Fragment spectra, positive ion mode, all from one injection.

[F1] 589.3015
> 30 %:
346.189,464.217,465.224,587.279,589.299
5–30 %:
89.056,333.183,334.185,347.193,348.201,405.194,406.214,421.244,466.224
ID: Tentative composition C33H41N4O6+. A better scan would help confirm this. tR 4.1 min.
Fragment ions: m/z 405.194 C25H27NO4+•; m/z 421.244 C21H33N4O5+; m/z 464.217 C26H30N3O5+; m/z 465.224 C28H33O6+; m/z 589.299 precursor

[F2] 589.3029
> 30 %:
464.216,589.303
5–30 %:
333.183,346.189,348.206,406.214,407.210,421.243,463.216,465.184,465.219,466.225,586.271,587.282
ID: Ion C33H41N4O6+, likely [M+H]+ of C33H40N4O6; structure open. Class: Tetrapyrroles and derivatives. A better scan would help confirm this. tR 4.2 min.
Fragment ions: m/z 333.183 C23H25O2+; m/z 346.189 C22H24N3O+; m/z 348.206 C22H26N3O+; m/z 407.210 C28H27N2O+; m/z 421.243 C21H33N4O5+; m/z 464.216 C26H30N3O5+; m/z 466.225 C30H30N2O3+•; m/z 589.303 precursor
Chance of each structure for C33H40N4O6 [M+H]+: C=CC1=C(C)C(CC2=NC(=Cc3[nH]c(CC4NC(=O)C(C)=C4CC)c(C)c3CCC(=O)O)C(CCC(=O)O)=C2C)NC1=O 0.27; CCC1=C(C)C(C=c2[nH]c(=Cc3[nH]c(CC4NC(=O)C(C)=C4CC)c(C)c3CCC(=O)O)c(CCC(=O)O)c2C)=NC1=O 0.03; CCC1=C(C)C(=O)N=C1C=c1[nH]c(=Cc2[nH]c(CC3NC(=O)C(CC)=C3C)c(C)c2CCC(=O)O)c(CCC(=O)O)c1C 0.03; not listed 0.67

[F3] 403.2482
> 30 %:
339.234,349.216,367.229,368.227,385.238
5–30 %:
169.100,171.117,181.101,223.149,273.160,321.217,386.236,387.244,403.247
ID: The ion is C24H35O5+. tR 4.2 min.

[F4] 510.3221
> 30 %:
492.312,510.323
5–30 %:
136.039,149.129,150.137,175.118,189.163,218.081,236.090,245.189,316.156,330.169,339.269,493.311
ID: Ion C31H44NO5+, likely [M+H-H2O]+ of C31H45NO6; structure open. A better scan would help confirm this. tR 4.2 min.
Fragment ions: m/z 136.039 C7H6NO2+; m/z 189.163 C14H21+; m/z 218.081 C12H12NO3+; m/z 236.090 C12H14NO4+; m/z 245.189 C17H25O+; m/z 330.169 C19H24NO4+; m/z 339.269 C24H35O+; m/z 492.312 C31H42NO4+ (loss of H2O); m/z 510.323 precursor

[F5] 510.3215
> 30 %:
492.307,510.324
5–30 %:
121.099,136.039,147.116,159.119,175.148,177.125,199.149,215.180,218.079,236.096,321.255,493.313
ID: Low-mass fragments fit 147.116 C11H15+. tR 4.2 min.

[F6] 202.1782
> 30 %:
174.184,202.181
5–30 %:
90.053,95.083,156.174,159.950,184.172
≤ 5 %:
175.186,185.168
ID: Losses from the precursor: CO to 174.184. Low-mass fragments fit 174.184 C10H24NO+, 156.174 C10H22N+. tR 4.3 min.

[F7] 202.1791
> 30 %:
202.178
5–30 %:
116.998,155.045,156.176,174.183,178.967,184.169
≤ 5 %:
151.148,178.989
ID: Tentative composition C11H24NO2+. tR 4.3 min.

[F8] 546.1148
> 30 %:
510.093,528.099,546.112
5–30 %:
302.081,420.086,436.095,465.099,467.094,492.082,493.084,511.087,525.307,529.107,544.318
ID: Ion C27H20N3O10+, likely [M+H]+ of C27H19N3O10; structure open. A better scan would help confirm this. tR 4.3 min.
Fragment ions: m/z 420.086 C26H14NO5+; m/z 492.082 C27H14N3O7+ (loss of 3 H2O); m/z 493.084 C24H17N2O10+ (loss of C3H3N); m/z 510.093 C27H16N3O8+ (loss of 2 H2O); m/z 528.099 C27H18N3O9+ (loss of H2O); m/z 529.107 C27H19N3O9+•; m/z 546.112 precursor
Chance of each structure for C27H19N3O10 [M+H]+: O=C(O)c1cc(N=C2C=C(Nc3ccc(O)c(C(=O)O)c3)C(=Nc3ccc(O)c(C(=O)O)c3)C=C2O)ccc1O 0.13; not listed 0.87

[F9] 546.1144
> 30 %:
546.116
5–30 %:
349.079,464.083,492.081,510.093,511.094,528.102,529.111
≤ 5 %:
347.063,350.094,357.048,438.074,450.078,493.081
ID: Tentative composition C27H20N3O10+. tR 4.4 min.
Fragment ions: m/z 347.063 C16H13NO8+•; m/z 350.094 C24H14O3+•; m/z 438.074 C26H14O7+•; m/z 464.083 C23H16N2O9+•; m/z 492.081 C27H14N3O7+ (loss of 3 H2O); m/z 510.093 C27H16N3O8+ (loss of 2 H2O); m/z 528.102 C27H18N3O9+ (loss of H2O); m/z 529.111 C27H19N3O9+•; m/z 546.116 precursor
Chance of each structure for C27H19N3O10 [M+H]+: O=C(O)c1cc(N=C2C=C(Nc3ccc(O)c(C(=O)O)c3)C(=Nc3ccc(O)c(C(=O)O)c3)C=C2O)ccc1O 0.18; not listed 0.82

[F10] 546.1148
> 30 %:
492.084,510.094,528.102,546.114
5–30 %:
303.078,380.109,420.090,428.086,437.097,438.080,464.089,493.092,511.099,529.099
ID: Tentative composition C27H20N3O10+. tR 4.4 min.
Fragment ions: m/z 428.086 C23H14N3O6+; m/z 437.097 C22H17N2O8+; m/z 438.080 C22H16NO9+; m/z 464.089 C26H14N3O6+ (loss of CH6O4); m/z 492.084 C27H14N3O7+ (loss of 3 H2O); m/z 493.092 C27H15N3O7+•; m/z 510.094 C27H16N3O8+ (loss of 2 H2O); m/z 528.102 C27H18N3O9+ (loss of H2O); m/z 546.114 precursor

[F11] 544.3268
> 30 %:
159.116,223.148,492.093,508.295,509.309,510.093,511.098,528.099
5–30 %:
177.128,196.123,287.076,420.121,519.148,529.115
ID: Low-mass fragments fit 159.116 C12H15+. tR 4.4 min.

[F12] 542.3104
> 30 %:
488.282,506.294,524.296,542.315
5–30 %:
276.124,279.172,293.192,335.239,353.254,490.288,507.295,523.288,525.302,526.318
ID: Tentative composition C31H44NO7+. tR 4.5 min.

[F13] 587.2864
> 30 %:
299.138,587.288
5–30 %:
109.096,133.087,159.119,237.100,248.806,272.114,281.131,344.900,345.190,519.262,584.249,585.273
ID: Tentative composition C33H39N4O6+. Class: Tetrapyrroles and derivatives. tR 4.5 min.
Fragment ions: m/z 237.100 C15H13N2O+; m/z 272.114 C12H18NO6+; m/z 281.131 C22H17+; m/z 299.138 C17H19N2O3+; m/z 345.190 C18H25N4O3+; m/z 519.262 C29H35N4O5+ (loss of C4H4O); m/z 587.288 precursor

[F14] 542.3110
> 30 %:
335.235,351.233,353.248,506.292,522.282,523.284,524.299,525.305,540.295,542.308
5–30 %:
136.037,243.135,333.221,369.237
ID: Ion C31H44NO7+, likely [M+H]+ of C31H43NO7; structure open. Class: Steroids and steroid derivatives. tR 4.6 min.
Fragment ions: m/z 333.221 C24H29O+; m/z 335.235 C24H31O+; m/z 351.233 C24H31O2+; m/z 353.248 C24H33O2+; m/z 506.292 C31H40NO5+ (loss of 2 H2O); m/z 524.299 C31H42NO6+ (loss of H2O); m/z 542.308 precursor

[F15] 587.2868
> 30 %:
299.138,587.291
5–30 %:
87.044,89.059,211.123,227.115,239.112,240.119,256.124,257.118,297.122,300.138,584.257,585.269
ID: Low-mass fragments fit 89.059 C4H9O2+, 87.044 C4H7O2+. Possible markers: 89.059 (polyethylene glycol unit). tR 4.6 min.

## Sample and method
Organism or sample type: Homo sapiens
Acquired on: maXis impact HD
This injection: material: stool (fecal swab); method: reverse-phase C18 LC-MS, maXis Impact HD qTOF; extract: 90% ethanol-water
Title: American Gut Phase 1 - Metabolomics
